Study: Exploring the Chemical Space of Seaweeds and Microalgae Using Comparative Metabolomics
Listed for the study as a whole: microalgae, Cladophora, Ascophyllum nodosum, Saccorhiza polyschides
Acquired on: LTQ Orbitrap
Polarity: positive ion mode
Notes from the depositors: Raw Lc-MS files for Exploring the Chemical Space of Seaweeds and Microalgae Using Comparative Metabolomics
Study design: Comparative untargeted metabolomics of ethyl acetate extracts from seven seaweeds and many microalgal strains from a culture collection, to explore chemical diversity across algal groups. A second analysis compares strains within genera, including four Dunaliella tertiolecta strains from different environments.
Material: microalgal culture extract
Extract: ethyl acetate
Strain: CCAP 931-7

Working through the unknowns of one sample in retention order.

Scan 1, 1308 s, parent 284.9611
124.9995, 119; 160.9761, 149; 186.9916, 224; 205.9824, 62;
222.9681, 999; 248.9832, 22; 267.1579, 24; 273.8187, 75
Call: Tentatively Tris(2-chloroethyl) phosphate, O=P(OCCCl)(OCCCl)OCCCl (C6H12Cl3O4P, [M+H]+).
Possible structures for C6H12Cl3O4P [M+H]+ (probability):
Tris(2-chloroethyl) phosphate, O=P(OCCCl)(OCCCl)OCCCl (59%)
other (41%)

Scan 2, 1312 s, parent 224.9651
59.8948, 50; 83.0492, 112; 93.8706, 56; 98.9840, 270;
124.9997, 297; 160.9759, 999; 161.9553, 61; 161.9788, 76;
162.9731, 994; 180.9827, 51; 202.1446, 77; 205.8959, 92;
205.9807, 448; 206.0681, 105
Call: Reads as inorganic or metal-containing ion.

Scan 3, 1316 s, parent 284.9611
124.9995, 118; 160.9760, 142; 186.9915, 251; 205.9734, 65;
222.9680, 999 "C4H10Cl2O4P+ (loss of C2H3Cl)"; 256.1614, 24; 267.1584, 23; 273.8184, 71
Call: Tentatively Tris(2-chloroethyl) phosphate, O=P(OCCCl)(OCCCl)OCCCl (C6H12Cl3O4P, [M+H]+).
Possible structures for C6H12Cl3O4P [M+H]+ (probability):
Tris(2-chloroethyl) phosphate, O=P(OCCCl)(OCCCl)OCCCl (59%)
other (41%)

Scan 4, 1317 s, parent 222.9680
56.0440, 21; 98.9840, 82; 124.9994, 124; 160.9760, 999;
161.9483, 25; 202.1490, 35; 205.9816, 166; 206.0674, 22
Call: Ion formula probably C4H10Cl2O4P+. Likely class: Organic phosphoric acids and derivatives.
Possible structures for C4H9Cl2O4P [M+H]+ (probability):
Bis(2-chloroethyl) phosphate, O=P(O)(OCCCl)OCCCl (48%)
other (52%)

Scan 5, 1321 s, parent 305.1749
91.0541, 31; 195.1162, 26; 199.1113, 73 "C14H15O+ (loss of C4H10O3)"; 205.9830, 34;
212.2366, 999; 213.1267, 352 "C15H17O+ (loss of C3H8O3)"; 213.2398, 121; 231.1372, 22;
245.1528, 660 "C16H21O2+ (loss of C2H4O2)"; 259.1324, 36; 273.1477, 208 "C17H21O3+ (loss of CH4O)"; 273.8187, 38;
277.1429, 28; 291.1582, 63 "C17H23O4+ (loss of CH2)"
Call: Composition C18H25O4+; not identified further.

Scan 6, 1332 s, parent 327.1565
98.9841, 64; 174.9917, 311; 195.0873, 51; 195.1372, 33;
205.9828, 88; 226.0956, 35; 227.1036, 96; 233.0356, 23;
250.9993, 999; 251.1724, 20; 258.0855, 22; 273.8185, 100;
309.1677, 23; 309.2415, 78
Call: Composition C18H24NaO4+; not identified further. Another ion of the same compound would help confirm this. Much of the strong signal is not assigned to this ion.

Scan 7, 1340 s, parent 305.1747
199.1113, 111 "C14H15O+ (loss of C4H10O3)"; 212.2369, 30; 213.1269, 123 "C15H17O+ (loss of C3H8O3)"; 231.1375, 50 "C15H19O2+ (loss of C3H6O2)";
241.1216, 804 "C16H17O2+ (loss of C2H8O2)"; 245.1528, 91 "C16H21O2+ (loss of C2H4O2)"; 259.1323, 27; 273.1475, 999;
305.1740, 36 "C18H25O4+ (precursor)"
Call: Composition C18H25O4+; not identified further.

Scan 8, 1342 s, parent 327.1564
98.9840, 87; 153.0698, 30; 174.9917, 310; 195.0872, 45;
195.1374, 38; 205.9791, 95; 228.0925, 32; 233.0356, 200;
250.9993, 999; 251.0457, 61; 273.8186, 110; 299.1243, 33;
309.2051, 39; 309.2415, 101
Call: Composition C18H24NaO4+; not identified further. Another ion of the same compound would help confirm this. Much of the strong signal is not assigned to this ion.

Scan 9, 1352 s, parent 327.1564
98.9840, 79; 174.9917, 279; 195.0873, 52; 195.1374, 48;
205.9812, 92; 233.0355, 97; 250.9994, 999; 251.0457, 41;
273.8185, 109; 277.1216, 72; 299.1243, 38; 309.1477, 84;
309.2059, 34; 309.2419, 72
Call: Composition C18H24NaO4+; not identified further. Another ion of the same compound would help confirm this. Much of the strong signal is not assigned to this ion.

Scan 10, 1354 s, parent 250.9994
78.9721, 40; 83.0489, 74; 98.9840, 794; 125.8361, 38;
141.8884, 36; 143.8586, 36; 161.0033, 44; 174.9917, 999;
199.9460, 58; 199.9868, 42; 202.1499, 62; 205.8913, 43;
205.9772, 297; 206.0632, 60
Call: Mass differences fit CH3NO to 205.9772.

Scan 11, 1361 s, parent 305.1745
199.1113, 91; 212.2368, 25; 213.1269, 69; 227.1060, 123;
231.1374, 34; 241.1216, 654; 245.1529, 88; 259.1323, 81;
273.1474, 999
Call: Composition C18H25O4+; not identified further.

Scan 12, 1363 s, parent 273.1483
171.1164, 54 "C13H15+ (loss of C4H6O3)"; 199.1112, 26; 213.1267, 193 "C15H17O+ (loss of C2H4O2)"; 227.1059, 120 "C15H15O2+ (loss of C2H6O)";
241.1214, 999 "C16H17O2+ (loss of CH4O)"
Call: Ion formula probably C17H21O3+.

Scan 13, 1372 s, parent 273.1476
171.1165, 89 "C13H15+ (loss of C4H6O3)"; 199.1113, 95 "C14H15O+ (loss of C3H6O2)"; 213.1268, 204 "C15H17O+ (loss of C2H4O2)"; 227.1057, 599 "C15H15O2+ (loss of C2H6O)";
241.1215, 999 "C16H17O2+ (loss of CH4O)"; 255.1372, 24
Call: Ion formula probably C17H21O3+.

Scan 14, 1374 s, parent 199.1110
83.0490, 23; 129.0696, 50 "C10H9+ (loss of C4H6O)"; 143.0852, 64 "C11H11+ (loss of C3H4O)"; 157.0645, 100 "C11H9O+ (loss of C3H6)";
157.1007, 85 "C12H13+ (loss of C2H2O)"; 158.0722, 127 "C11H10O+•"; 171.0800, 470 "C12H11O+ (loss of C2H4)"; 171.1163, 999 "C13H15+ (loss of CO)";
181.1006, 344 "C14H13+ (loss of H2O)"; 184.0879, 91
Call: Ion formula probably C14H15O+.

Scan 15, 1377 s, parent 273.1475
171.1165, 71 "C13H15+ (loss of C4H6O3)"; 199.1112, 97 "C14H15O+ (loss of C3H6O2)"; 213.1267, 189 "C15H17O+ (loss of C2H4O2)"; 227.1056, 634;
241.1214, 999 "C16H17O2+ (loss of CH4O)"; 255.1371, 65 "C17H19O2+ (loss of H2O)"
Call: Ion formula probably C17H21O3+.

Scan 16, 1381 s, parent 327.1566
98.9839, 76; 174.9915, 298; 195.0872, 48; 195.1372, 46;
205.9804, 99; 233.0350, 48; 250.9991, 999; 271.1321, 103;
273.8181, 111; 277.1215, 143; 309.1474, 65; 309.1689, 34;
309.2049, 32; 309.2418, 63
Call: Composition C18H24NaO4+; not identified further. Another ion of the same compound would help confirm this. Much of the strong signal is not assigned to this ion.

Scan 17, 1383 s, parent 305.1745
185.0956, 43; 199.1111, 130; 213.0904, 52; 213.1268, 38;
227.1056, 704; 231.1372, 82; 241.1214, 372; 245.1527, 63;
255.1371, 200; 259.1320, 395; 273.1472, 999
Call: Composition C18H25O4+; not identified further.

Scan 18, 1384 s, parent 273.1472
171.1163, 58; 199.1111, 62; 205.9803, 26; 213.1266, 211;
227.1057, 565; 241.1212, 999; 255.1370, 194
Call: Ion formula probably C17H21O3+.

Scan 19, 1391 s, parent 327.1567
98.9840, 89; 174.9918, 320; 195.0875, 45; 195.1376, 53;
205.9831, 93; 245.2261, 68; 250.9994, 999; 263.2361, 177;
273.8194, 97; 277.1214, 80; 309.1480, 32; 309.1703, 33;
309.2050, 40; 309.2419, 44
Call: Composition C18H24NaO4+; not identified further. Another ion of the same compound would help confirm this. Much of the strong signal is not assigned to this ion.

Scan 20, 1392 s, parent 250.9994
73.9663, 36; 75.9037, 33; 79.9864, 33; 83.0491, 63 "C5H7O+ (loss of CH7Cl2O3P)";
98.9840, 743; 107.9449, 34; 168.1734, 33; 174.9917, 999;
193.0029, 48; 202.1454, 82; 205.9810, 296; 206.0668, 62;
232.2311, 41; 241.2183, 39
Call: Ion formula probably C6H14Cl2O4P+.
Possible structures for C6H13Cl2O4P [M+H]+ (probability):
Bis-(1-chloro-2-propyl) phosphate, CC(CCl)OP(=O)(O)OC(C)CCl (43%)
other (57%)

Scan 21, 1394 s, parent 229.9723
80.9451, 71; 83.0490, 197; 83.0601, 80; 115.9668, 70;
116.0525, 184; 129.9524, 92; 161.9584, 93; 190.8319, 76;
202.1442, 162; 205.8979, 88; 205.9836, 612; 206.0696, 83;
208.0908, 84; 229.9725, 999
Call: Unassigned.

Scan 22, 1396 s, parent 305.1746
185.0956, 23; 199.1113, 102 "C14H15O+ (loss of C4H10O3)"; 205.9824, 22; 212.2366, 48;
213.0905, 57; 213.1268, 44 "C15H17O+ (loss of C3H8O3)"; 227.1059, 445 "C15H15O2+ (loss of C3H10O2)"; 231.1375, 40 "C15H19O2+ (loss of C3H6O2)";
241.1216, 486 "C16H17O2+ (loss of C2H8O2)"; 245.1529, 74 "C16H21O2+ (loss of C2H4O2)"; 255.1373, 112 "C17H19O2+ (loss of CH6O2)"; 259.1322, 298 "C16H19O3+ (loss of C2H6O)";
273.1474, 999; 273.8185, 27
Call: Composition C18H25O4+; not identified further.

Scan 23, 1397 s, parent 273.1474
171.1165, 38; 199.1114, 37; 205.9846, 41; 213.1268, 239 "C15H17O+ (loss of C2H4O2)";
227.1060, 318 "C15H15O2+ (loss of C2H6O)"; 241.1215, 999 "C16H17O2+ (loss of CH4O)"; 255.1374, 85 "C17H19O2+ (loss of H2O)"
Call: Ion formula probably C17H21O3+.

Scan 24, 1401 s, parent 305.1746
199.1113, 99 "C14H15O+ (loss of C4H10O3)"; 205.9828, 27; 212.2366, 55; 213.0906, 40;
213.1267, 43 "C15H17O+ (loss of C3H8O3)"; 227.1059, 405 "C15H15O2+ (loss of C3H10O2)"; 231.1371, 42 "C15H19O2+ (loss of C3H6O2)"; 241.1215, 451 "C16H17O2+ (loss of C2H8O2)";
245.1528, 76 "C16H21O2+ (loss of C2H4O2)"; 255.1372, 74 "C17H19O2+ (loss of CH6O2)"; 259.1322, 272 "C16H19O3+ (loss of C2H6O)"; 273.1475, 999;
273.8187, 32
Call: Composition C18H25O4+; not identified further.

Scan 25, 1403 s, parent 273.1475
171.1164, 36; 199.1113, 37; 205.9855, 45; 213.1268, 224 "C15H17O+ (loss of C2H4O2)";
227.1059, 308 "C15H15O2+ (loss of C2H6O)"; 241.1214, 999 "C16H17O2+ (loss of CH4O)"; 255.1373, 69 "C17H19O2+ (loss of H2O)"
Call: Ion formula probably C17H21O3+.

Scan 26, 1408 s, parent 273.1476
171.1164, 43 "C13H15+ (loss of C4H6O3)"; 199.1114, 59 "C14H15O+ (loss of C3H6O2)"; 205.9843, 56; 213.1267, 194 "C15H17O+ (loss of C2H4O2)";
227.1060, 325 "C15H15O2+ (loss of C2H6O)"; 241.1215, 999 "C16H17O2+ (loss of CH4O)"; 255.1371, 56 "C17H19O2+ (loss of H2O)"
Call: Ion formula probably C17H21O3+.

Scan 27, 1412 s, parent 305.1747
176.1428, 24; 199.1112, 111 "C14H15O+ (loss of C4H10O3)"; 205.9820, 37; 212.2366, 80;
213.1268, 39; 227.1058, 396 "C15H15O2+ (loss of C3H10O2)"; 231.1372, 40 "C15H19O2+ (loss of C3H6O2)"; 241.1214, 419 "C16H17O2+ (loss of C2H8O2)";
245.1527, 75 "C16H21O2+ (loss of C2H4O2)"; 255.1371, 61 "C17H19O2+ (loss of CH6O2)"; 259.1320, 285 "C16H19O3+ (loss of C2H6O)"; 273.1474, 999;
273.8185, 44
Call: Composition C18H25O4+; not identified further.

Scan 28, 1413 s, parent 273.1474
171.1164, 29; 195.0875, 22; 195.1376, 23; 199.1112, 75 "C14H15O+ (loss of C3H6O2)";
205.9802, 62; 213.1267, 204 "C15H17O+ (loss of C2H4O2)"; 227.1058, 332 "C15H15O2+ (loss of C2H6O)"; 241.1215, 999 "C16H17O2+ (loss of CH4O)";
255.1369, 58 "C17H19O2+ (loss of H2O)"
Call: Ion formula probably C17H21O3+.

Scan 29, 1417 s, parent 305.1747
176.1426, 26; 195.1373, 24; 199.1111, 111 "C14H15O+ (loss of C4H10O3)"; 205.9844, 42;
212.2365, 95; 213.1266, 40 "C15H17O+ (loss of C3H8O3)"; 227.1058, 379 "C15H15O2+ (loss of C3H10O2)"; 231.1370, 45 "C15H19O2+ (loss of C3H6O2)";
241.1214, 412 "C16H17O2+ (loss of C2H8O2)"; 245.1526, 68 "C16H21O2+ (loss of C2H4O2)"; 255.1371, 56 "C17H19O2+ (loss of CH6O2)"; 259.1320, 282 "C16H19O3+ (loss of C2H6O)";
273.1474, 999; 273.8184, 52
Call: Composition C18H25O4+; not identified further.
